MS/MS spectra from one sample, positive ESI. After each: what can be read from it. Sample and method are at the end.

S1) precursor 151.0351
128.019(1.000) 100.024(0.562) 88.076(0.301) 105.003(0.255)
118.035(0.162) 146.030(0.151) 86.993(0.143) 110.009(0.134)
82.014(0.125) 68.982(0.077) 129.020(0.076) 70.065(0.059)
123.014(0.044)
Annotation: Likely magnesium adduct ion: MgC5H7N2O2+. Estimated probability 0.79. Elutes at 0.3 min.

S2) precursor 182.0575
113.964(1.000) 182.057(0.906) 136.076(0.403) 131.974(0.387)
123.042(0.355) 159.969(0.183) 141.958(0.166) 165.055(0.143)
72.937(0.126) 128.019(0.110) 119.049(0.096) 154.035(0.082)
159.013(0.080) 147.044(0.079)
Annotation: Tentative composition C10H9NNaO+. This ion alone may not settle the call. Much of the strong signal is not assigned to this ion. Elutes at 0.3 min.

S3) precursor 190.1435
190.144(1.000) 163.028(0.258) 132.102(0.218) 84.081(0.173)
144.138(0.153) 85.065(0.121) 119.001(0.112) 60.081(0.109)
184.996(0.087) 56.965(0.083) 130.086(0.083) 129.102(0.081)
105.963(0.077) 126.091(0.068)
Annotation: Ion C9H20NO3+, likely [M+H]+ of C9H19NO3; structure open. Estimated probability 0.72. Elutes at 0.3 min.
Peaks: m/z 60.081 C3H10N+; m/z 84.081 C5H10N+; m/z 85.065 C5H9O+; m/z 126.091 C7H12NO+ (loss of C2H8O2); m/z 130.086 C6H12NO2+ (loss of C3H8O); m/z 132.102 C6H14NO2+ (loss of C3H6O); m/z 144.138 C8H18NO+ (loss of CH2O2); m/z 190.144 C9H20NO3+ precursor

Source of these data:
Organism: Homo sapiens
Acquired on: Q Exactive
Study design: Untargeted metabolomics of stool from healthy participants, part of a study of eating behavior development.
Clinical group: healthy
Extract: ethanol-water (9:1)
Material: stool
Method: C18 RP-UHPLC, Q Exactive, positive mode
Project: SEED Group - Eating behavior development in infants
Keywords: Metabolomics
Accession: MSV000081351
